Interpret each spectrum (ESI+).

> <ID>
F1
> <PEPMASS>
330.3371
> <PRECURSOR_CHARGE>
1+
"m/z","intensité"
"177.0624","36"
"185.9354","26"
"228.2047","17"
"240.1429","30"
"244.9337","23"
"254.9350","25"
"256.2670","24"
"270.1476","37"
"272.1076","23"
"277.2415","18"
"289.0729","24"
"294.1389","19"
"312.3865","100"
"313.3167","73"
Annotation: Best ion formula, uncertain: C20H44NO2+. Much of the strong signal is not assigned to this ion. Eluted at 71 s.

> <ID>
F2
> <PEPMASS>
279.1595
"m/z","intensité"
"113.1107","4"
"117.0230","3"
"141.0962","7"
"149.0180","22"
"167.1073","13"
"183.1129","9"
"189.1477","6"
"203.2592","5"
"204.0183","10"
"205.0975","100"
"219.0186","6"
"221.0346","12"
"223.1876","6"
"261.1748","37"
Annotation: Best ion formula, uncertain: C16H23O4+. This scan alone may not settle the call. Much of the strong signal is not assigned to this ion. Eluted at 64 s.

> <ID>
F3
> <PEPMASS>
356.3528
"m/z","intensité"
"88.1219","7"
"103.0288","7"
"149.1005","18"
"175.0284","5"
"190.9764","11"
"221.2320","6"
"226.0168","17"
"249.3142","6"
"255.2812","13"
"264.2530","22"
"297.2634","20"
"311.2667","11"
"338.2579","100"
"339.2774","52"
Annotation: Composition C22H46NO2+; not identified further. Much of the strong signal is not assigned to this ion. Eluted at 87 s.

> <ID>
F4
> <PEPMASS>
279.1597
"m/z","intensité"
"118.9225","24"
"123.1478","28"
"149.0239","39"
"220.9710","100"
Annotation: Best ion formula, uncertain: C16H23O4+. Eluted at 85 s.

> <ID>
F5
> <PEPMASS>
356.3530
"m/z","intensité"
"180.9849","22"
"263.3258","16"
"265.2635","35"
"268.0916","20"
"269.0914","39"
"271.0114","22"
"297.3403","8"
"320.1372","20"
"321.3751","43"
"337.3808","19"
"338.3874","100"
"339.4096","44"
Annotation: Best ion formula, uncertain: C22H46NO2+. Much of the strong signal is not assigned to this ion. Eluted at 66 s.

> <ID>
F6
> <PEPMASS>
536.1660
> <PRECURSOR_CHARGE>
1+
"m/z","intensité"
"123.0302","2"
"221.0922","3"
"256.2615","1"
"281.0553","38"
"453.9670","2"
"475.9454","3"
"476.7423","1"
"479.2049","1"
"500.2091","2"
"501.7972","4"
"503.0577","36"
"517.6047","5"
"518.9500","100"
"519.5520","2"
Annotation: Reads as siloxane background ion. This scan alone may not settle the call. Eluted at 75 s.

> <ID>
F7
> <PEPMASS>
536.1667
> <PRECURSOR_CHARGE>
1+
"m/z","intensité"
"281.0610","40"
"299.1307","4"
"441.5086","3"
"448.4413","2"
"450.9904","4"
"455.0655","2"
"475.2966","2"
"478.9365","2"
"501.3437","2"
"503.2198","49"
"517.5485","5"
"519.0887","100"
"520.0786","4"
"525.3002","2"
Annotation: Reads as siloxane background ion. This scan alone may not settle the call. Eluted at 86 s.

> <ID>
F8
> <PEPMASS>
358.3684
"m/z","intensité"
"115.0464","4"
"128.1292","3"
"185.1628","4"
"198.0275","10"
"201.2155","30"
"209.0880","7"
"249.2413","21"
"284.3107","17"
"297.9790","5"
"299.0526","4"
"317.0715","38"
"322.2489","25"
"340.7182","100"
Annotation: Best ion formula, uncertain: C22H48NO2+. Much of the strong signal is not assigned to this ion. Eluted at 83 s.

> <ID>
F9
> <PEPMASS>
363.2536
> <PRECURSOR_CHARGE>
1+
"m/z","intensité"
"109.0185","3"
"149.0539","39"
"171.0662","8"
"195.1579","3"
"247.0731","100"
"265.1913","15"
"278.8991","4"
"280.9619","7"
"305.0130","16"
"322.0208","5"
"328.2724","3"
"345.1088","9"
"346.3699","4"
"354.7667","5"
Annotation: Best ion formula, uncertain: C22H35O4+. This scan alone may not settle the call. Much of the strong signal is not assigned to this ion. Eluted at 81 s.

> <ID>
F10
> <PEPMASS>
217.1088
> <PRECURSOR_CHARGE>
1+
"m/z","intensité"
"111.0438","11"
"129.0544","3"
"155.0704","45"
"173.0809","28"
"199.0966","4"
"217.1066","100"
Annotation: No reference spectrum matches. Formula: undetermined. By mass alone: 155.0704 C8H11O3+, 111.0438 C6H7O2+. Eluted at 88 s.

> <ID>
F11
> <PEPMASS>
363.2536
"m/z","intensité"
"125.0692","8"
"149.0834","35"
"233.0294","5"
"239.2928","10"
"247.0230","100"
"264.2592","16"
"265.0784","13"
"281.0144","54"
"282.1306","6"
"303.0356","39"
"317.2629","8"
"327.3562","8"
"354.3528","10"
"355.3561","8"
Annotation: Best ion formula, uncertain: C22H35O4+. This scan alone may not settle the call. Much of the strong signal is not assigned to this ion. Eluted at 93 s.

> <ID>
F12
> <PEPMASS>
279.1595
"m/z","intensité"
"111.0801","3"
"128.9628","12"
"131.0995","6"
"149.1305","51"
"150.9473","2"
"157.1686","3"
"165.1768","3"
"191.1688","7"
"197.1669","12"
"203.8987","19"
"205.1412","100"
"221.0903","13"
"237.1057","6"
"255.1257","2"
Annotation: Best ion formula, uncertain: C16H23O4+. This scan alone may not settle the call. Much of the strong signal is not assigned to this ion. Eluted at 102 s.

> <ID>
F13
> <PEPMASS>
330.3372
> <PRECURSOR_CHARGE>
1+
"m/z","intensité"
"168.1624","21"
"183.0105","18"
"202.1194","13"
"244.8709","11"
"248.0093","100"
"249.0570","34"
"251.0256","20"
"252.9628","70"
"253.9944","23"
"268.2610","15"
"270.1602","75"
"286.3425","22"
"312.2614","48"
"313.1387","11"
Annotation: Best ion formula, uncertain: C20H44NO2+. Much of the strong signal is not assigned to this ion. Eluted at 92 s.

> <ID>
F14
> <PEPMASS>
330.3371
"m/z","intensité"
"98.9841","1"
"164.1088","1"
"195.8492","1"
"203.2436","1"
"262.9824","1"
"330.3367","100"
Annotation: Best ion formula, uncertain: C20H44NO2+. Eluted at 103 s.

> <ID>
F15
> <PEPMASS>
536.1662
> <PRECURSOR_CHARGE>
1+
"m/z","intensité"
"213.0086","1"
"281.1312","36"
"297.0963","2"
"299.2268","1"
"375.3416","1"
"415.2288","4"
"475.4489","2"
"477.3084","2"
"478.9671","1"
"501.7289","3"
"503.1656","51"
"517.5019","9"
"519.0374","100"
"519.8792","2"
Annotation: Reads as siloxane background ion. This scan alone may not settle the call. Eluted at 107 s.

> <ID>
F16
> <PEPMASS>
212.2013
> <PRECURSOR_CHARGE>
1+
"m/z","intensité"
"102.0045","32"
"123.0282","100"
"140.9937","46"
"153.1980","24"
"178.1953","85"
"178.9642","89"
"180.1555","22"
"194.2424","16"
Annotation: Best ion formula, uncertain: C13H26NO+. Much of the strong signal is not assigned to this ion. Eluted at 106 s.

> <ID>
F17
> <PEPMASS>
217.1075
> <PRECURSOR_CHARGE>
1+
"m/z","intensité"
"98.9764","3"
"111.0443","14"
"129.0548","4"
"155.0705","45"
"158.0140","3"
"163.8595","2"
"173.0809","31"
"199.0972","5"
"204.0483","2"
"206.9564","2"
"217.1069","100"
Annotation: Best ion formula, uncertain: C10H17O5+. The call may need more than this one scan. Eluted at 99 s.
Structure candidates, most likely first: 9% bis(2-hydroxyethyl) hexanedioate, O=C(CCCCC(=O)OCCO)OCCO as [M+H-H2O]+; 9% Lactone G (AA-DEG), O=C1CCCCC(=O)OCCOCCO1 as [M+H]+; 6% 6-[2-(2-hydroxyethoxy)ethoxy]-6-oxohexanoic acid, O=C(O)CCCCC(=O)OCCOCCO as [M+H-H2O]+; 76% not listed
Assigned peaks: m/z 217.1069 C10H17O5+ precursor; m/z 199.0972 C10H15O4+ loss of H2O; m/z 173.0809 C8H13O4+ loss of C2H4O; m/z 155.0705 C8H11O3+ loss of C2H6O2; m/z 129.0548 C6H9O3+ loss of C4H8O2; m/z 111.0443 C6H7O2+

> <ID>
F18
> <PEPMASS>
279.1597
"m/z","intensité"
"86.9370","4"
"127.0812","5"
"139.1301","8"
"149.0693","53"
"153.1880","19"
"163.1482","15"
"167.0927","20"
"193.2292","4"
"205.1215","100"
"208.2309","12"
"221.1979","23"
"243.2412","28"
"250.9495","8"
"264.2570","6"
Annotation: Best ion formula, uncertain: C16H23O4+. Much of the strong signal is not assigned to this ion. Eluted at 85 s.

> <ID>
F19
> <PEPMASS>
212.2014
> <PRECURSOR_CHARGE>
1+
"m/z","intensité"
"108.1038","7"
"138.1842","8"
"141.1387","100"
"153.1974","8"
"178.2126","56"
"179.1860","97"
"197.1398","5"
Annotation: Best ion formula, uncertain: C13H26NO+. Much of the strong signal is not assigned to this ion. Eluted at 84 s.

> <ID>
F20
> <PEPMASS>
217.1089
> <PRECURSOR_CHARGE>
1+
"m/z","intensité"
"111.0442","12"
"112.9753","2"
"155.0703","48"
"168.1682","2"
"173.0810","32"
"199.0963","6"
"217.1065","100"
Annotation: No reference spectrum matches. Formula: undetermined. By mass alone: 173.0810 C8H13O4+, 155.0703 C8H11O3+, 111.0442 C6H7O2+. Eluted at 77 s.

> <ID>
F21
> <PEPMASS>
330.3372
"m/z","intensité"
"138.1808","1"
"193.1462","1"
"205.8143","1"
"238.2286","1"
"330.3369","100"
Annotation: Best ion formula, uncertain: C20H44NO2+. Eluted at 82 s.

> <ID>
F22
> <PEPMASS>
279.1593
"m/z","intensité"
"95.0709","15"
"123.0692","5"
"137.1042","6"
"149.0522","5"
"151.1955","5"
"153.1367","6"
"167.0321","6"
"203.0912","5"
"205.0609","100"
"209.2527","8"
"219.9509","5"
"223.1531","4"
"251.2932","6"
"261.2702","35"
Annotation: Best ion formula, uncertain: C16H23O4+. This scan alone may not settle the call. Much of the strong signal is not assigned to this ion. Eluted at 74 s.

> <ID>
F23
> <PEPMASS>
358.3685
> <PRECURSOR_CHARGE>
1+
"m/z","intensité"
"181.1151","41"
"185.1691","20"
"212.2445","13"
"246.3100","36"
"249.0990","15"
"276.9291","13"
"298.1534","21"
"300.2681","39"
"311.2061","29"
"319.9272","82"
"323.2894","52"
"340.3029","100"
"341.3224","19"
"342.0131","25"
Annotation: Best ion formula, uncertain: C22H48NO2+. Much of the strong signal is not assigned to this ion. Eluted at 93 s.

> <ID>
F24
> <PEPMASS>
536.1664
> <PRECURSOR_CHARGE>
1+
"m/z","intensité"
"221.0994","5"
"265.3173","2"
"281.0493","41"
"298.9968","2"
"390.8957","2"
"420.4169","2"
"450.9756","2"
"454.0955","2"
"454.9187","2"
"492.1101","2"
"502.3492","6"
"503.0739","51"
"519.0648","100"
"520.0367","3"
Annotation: Reads as siloxane background ion. This scan alone may not settle the call. Eluted at 96 s.

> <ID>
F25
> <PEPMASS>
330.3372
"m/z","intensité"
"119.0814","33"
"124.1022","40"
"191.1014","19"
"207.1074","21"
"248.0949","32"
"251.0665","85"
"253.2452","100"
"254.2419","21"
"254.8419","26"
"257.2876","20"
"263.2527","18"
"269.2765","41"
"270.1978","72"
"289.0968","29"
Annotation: Best ion formula, uncertain: C20H44NO2+. Much of the strong signal is not assigned to this ion. Eluted at 82 s.

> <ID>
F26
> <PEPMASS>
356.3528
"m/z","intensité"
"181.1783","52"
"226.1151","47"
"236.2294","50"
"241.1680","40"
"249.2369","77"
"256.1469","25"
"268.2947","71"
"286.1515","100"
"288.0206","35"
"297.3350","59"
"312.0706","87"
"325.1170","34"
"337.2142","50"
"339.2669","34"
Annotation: Best ion formula, uncertain: C22H46NO2+. Much of the strong signal is not assigned to this ion. Eluted at 98 s.

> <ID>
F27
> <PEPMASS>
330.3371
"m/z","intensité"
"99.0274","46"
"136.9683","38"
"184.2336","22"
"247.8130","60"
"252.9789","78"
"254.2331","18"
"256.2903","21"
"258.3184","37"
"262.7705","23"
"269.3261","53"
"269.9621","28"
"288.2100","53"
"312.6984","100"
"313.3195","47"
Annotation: Best ion formula, uncertain: C20H44NO2+. Much of the strong signal is not assigned to this ion. Eluted at 103 s.

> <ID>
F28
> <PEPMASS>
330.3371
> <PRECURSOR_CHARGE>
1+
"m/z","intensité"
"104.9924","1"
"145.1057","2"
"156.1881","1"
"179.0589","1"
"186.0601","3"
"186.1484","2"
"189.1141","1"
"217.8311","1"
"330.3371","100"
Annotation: Best ion formula, uncertain: C20H44NO2+. Eluted at 70 s.

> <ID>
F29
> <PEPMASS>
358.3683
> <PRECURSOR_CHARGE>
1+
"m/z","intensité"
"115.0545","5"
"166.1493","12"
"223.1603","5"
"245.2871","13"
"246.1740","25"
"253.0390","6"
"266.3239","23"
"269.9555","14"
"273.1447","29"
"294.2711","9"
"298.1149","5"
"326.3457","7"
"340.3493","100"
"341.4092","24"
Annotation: Best ion formula, uncertain: C22H48NO2+. Much of the strong signal is not assigned to this ion. Eluted at 71 s.

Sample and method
Species: Homo sapiens
Acquired on: LTQ Orbitrap Velos
Sample: material: cells; treatment: viral protein E plasmid; strain: HEK293T; time: 48 h
Data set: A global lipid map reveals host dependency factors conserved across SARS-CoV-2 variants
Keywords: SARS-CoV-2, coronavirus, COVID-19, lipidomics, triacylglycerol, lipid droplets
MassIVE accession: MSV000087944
